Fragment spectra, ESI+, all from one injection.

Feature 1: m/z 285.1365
84.0808 : 35 <C5H10N+>, 110.0718 : 100 <C5H8N3+>, 112.0855 : 12, 113.0617 : 12, 120.0826 : 27, 121.0773 : 9, 129.1041 : 12, 171.1369 : 10, 212.1204 : 13, 285.1369 : 14 <C15H17N4O2+ (precursor)>
Likely formula C15H16N4O2 ([M+H]+, ion C15H17N4O2+). A better scan would help confirm this. tR 1.9 min.
Structure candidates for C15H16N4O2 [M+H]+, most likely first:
  CYCLO(-HIS-PHE), O=C1NC(Cc2cnc[nH]2)C(=O)NC1Cc1ccccc1 0.26
  other 0.74

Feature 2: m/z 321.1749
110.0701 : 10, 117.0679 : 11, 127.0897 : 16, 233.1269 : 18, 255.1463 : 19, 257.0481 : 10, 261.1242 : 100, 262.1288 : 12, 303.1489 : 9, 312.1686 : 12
Best ion formula, uncertain: C15H22N5O3+. What was isolated is the M+1 isotope of that ion. tR 1.0 min.

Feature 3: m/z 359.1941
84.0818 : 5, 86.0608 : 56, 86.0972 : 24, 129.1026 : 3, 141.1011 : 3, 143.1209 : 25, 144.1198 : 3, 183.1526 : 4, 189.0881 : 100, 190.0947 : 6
Likely formula C15H26N4O6 ([M+H]+, ion C15H27N4O6+). tR 1.4 min.

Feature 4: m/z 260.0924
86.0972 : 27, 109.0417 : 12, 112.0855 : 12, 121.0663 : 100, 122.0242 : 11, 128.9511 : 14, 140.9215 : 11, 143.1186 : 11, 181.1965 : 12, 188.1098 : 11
Best ion formula, uncertain: C14H14NO4+. A better scan would help confirm this. Some main peaks are unassigned, so the spectrum may be mixed. tR 1.8 min.

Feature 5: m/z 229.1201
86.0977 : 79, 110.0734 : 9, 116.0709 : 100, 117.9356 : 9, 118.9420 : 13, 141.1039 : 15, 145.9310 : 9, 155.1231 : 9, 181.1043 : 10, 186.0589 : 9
Small ions: 116.0709 C5H10NO2+. tR 2.0 min.

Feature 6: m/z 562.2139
86.0975 : 23, 97.0294 : 22 <C5H5O2+>, 115.0426 : 24 <C8H5N+•>, 136.0686 : 16, 152.0547 : 18 <C4H10NO5+>, 234.1117 : 18 <C13H16NO3+>, 262.1128 : 46, 280.1182 : 100 <C14H18NO5+>, 412.1598 : 18 <C19H26NO9+>, 423.1937 : 20
Best ion formula, uncertain: C24H36NO14+. A better scan would help confirm this. tR 1.3 min.

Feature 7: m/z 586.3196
86.0607 : 22 <C4H8NO+>, 129.1027 : 19 <C6H13N2O+>, 143.0826 : 19, 155.0819 : 25 <C7H11N2O2+>, 171.0779 : 100, 229.1562 : 30 <C14H19N3+•>, 270.1459 : 58, 341.1848 : 27 <C17H27NO6+•>, 399.2258 : 25, 416.2170 : 50 <C22H30N3O5+>
Likely formula C25H43N7O9 ([M+H]+, ion C25H44N7O9+). tR 2.4 min.

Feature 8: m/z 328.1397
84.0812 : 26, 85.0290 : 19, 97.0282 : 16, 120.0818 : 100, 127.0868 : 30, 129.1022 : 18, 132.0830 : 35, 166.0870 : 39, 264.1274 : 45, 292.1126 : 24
Best ion formula, uncertain: C15H22NO7+. tR 1.2 min.

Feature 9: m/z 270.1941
84.0804 : 35 <C5H10N+>, 98.0612 : 30, 129.1012 : 16, 183.1483 : 69 <C10H19N2O+>, 188.9226 : 13, 191.0667 : 10, 211.1449 : 100 <C11H19N2O2+>, 259.1320 : 14, 261.0775 : 11, 270.1956 : 35 <C12H24N5O2+ (precursor)>
Likely formula C12H23N5O2 ([M+H]+, ion C12H24N5O2+). Likely class: Carboxylic acids and derivatives. A better scan would help confirm this. tR 1.7 min.
Structure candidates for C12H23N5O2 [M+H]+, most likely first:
  cyclo(L-Leu-Arg), CC(C)CC1NC(=O)C(CCCNC(=N)N)NC1=O 0.28
  CCC(C)C1NC(=O)C(CCCNC(=N)N)NC1=O (in silico) 0.05
  other 0.67

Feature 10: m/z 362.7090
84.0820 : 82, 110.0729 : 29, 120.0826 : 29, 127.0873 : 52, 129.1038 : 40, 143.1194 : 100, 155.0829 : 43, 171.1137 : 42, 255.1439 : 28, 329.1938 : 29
Small ions: 127.0873 C6H11N2O+. tR 2.2 min.

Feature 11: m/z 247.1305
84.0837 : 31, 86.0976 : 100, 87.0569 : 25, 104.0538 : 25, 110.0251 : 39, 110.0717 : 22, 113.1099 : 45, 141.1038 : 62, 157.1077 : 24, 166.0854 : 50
The ion is C10H19N2O5+. A better scan would help confirm this. tR 1.3 min.

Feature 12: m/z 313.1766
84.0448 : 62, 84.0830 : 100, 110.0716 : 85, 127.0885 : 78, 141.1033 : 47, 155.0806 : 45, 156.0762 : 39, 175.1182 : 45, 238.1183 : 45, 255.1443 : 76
Small ions: 84.0448 C4H6NO+. tR 1.0 min.

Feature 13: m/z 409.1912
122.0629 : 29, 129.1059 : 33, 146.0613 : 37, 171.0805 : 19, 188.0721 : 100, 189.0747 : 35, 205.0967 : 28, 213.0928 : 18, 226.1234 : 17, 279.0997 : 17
Best ion formula, uncertain: C22H30KN2O3+. A better scan would help confirm this. Some main peaks are unassigned, so the spectrum may be mixed. tR 2.0 min.

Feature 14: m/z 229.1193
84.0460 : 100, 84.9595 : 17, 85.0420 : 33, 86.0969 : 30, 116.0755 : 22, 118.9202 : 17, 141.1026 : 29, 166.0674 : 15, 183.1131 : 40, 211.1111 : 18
The ion is C10H17N2O4+. A better scan would help confirm this. Some main peaks are unassigned, so the spectrum may be mixed. tR 2.1 min.

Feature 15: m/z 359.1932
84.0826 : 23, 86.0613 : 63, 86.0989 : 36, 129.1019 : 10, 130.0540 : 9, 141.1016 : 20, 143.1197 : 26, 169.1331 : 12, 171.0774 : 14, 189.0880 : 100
Best ion formula, uncertain: C15H27N4O6+. A better scan would help confirm this. tR 1.3 min.

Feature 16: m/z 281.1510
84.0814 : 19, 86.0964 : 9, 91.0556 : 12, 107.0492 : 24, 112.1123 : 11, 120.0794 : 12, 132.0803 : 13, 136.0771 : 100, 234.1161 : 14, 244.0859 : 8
The ion is C14H21N2O4+. A better scan would help confirm this. tR 1.4 min.

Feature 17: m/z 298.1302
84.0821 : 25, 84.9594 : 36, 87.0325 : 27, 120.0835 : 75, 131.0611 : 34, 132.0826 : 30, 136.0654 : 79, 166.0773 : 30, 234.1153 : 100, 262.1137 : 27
The ion is C14H20NO6+. A better scan would help confirm this. Some main peaks are unassigned, so the spectrum may be mixed. tR 1.3 min.

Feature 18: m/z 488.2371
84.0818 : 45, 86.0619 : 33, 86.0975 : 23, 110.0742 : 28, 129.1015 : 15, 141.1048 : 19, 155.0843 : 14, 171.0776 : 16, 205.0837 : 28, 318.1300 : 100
Best ion formula, uncertain: C20H34N5O9+. A better scan would help confirm this. tR 2.2 min.

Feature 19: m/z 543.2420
86.0600 : 15 <C4H8NO+>, 136.0668 : 12, 152.0612 : 13 <C12H8+•>, 171.0770 : 27 <C7H11N2O3+>, 187.1093 : 100 <C11H13N3+•>, 188.1135 : 13, 244.1276 : 23 <C8H16N6O3+•>, 357.1760 : 60, 358.1779 : 22, 543.2462 : 11 <C22H35N6O10+ (precursor)>
Likely formula C22H34N6O10 ([M+H]+, ion C22H35N6O10+). A better scan would help confirm this. tR 1.1 min.

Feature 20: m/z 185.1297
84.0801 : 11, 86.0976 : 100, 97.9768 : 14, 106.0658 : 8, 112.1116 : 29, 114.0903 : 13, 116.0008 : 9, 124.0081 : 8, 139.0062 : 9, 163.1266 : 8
The ion is C9H17N2O2+. A better scan would help confirm this. tR 2.5 min.

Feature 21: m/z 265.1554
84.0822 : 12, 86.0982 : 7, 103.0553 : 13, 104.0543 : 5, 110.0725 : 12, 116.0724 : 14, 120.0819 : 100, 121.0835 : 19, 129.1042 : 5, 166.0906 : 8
The ion is C14H21N2O3+. A better scan would help confirm this. tR 2.4 min.

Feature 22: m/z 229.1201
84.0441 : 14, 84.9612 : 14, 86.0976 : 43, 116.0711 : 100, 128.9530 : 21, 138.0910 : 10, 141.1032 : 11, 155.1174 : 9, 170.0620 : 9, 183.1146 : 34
Losses from the precursor: CH2O2 to 183.1146. Small ions: 116.0711 C5H10NO2+. tR 2.0 min.

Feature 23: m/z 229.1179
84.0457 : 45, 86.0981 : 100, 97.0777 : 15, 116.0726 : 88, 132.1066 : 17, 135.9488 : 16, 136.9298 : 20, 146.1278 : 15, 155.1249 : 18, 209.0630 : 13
The ion is C10H17N2O4+. A better scan would help confirm this. Some main peaks are unassigned, so the spectrum may be mixed. tR 2.1 min.

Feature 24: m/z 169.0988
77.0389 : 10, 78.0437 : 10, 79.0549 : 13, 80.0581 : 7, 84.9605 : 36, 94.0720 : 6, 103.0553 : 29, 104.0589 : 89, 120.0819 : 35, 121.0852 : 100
Small ions: 79.0549 C6H7+, 77.0389 C6H5+. tR 1.2 min.

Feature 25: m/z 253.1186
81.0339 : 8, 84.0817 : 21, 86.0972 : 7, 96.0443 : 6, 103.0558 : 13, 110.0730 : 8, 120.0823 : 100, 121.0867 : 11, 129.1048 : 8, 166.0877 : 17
Best ion formula, uncertain: C12H17N2O4+. tR 1.7 min.

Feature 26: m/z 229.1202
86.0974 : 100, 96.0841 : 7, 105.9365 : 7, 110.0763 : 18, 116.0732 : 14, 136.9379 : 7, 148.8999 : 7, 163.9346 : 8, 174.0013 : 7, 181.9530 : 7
Unassigned. tR 2.0 min.

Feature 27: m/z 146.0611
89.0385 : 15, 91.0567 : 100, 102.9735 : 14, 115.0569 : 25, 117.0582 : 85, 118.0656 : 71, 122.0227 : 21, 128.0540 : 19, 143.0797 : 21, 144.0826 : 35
Losses from the precursor: CO to 118.0656. Small ions: 118.0656 C8H8N+, 89.0385 C7H5+. tR 2.0 min.

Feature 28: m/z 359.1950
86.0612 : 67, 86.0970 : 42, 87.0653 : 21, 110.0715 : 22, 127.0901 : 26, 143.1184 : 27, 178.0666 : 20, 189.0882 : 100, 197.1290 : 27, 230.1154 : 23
Best ion formula, uncertain: C15H27N4O6+. A better scan would help confirm this. tR 1.3 min.

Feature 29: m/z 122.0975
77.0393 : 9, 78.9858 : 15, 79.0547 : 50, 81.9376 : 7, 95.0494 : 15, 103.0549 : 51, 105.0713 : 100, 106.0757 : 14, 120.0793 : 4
Losses from the precursor: NH3 to 105.0713. Small ions: 79.0547 C6H7+, 77.0393 C6H5+. tR 1.5 min.

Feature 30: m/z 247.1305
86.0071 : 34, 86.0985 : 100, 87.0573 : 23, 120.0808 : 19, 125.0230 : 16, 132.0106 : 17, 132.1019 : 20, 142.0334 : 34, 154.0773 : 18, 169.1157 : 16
Best ion formula, uncertain: C10H19N2O5+. A better scan would help confirm this. Some main peaks are unassigned, so the spectrum may be mixed. tR 1.6 min.

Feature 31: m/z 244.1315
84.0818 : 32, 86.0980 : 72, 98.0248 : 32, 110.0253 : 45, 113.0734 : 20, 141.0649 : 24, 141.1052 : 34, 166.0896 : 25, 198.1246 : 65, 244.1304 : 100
Unknown. tR 1.2 min.

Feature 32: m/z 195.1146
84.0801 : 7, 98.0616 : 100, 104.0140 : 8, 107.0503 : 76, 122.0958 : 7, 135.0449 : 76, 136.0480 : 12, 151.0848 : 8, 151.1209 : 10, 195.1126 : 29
The ion at 98.0616 would be the monomer if this is a proton-bound dimer. tR 2.2 min.

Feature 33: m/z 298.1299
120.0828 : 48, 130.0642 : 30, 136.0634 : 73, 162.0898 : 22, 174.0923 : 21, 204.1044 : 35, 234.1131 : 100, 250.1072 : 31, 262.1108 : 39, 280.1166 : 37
The ion is C14H20NO6+. A better scan would help confirm this. tR 1.3 min.

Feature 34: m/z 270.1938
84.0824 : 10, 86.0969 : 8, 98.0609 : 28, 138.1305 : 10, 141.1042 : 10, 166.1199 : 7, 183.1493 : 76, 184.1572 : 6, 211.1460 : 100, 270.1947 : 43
Best ion formula, uncertain: C12H24N5O2+. tR 1.7 min.

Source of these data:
Instrument: maXis
Preparation in this study: Cultures frozen, freeze-thawed, extracted with methanol, dried and resuspended in 50% methanol with sulfadimethoxine. Thermo UltiMate UPLC, Kinetex polar C18, Bruker maXis HD Q-ToF, positive ESI MS/MS.
Medium: fecal culture medium with bile salts
Method: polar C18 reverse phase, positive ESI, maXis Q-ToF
Extract: methanol
Time: 72 h anaerobic incubation
Run type: medium control
Strain: Clostridium aldenense WAL_18727
Dataset: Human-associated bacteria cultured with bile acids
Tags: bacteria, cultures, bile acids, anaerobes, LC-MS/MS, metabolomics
